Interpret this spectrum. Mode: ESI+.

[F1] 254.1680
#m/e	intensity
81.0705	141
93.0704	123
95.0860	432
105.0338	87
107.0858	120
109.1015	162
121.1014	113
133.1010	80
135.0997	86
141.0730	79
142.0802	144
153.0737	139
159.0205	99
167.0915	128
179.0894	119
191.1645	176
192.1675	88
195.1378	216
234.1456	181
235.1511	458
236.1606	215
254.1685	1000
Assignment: By mass alone: 121.1014 C9H13+, 109.1015 C8H13+, 107.0858 C8H11+, 95.0860 C7H11+, 93.0704 C7H9+, 81.0705 C6H9+. RT 262 s.

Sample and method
Species: Homo sapiens
Instrument: Q Exactive
Preparation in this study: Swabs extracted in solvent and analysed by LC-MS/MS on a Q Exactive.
Sample: material: skin swab
Data set: MS Group 3 through 3
Keywords: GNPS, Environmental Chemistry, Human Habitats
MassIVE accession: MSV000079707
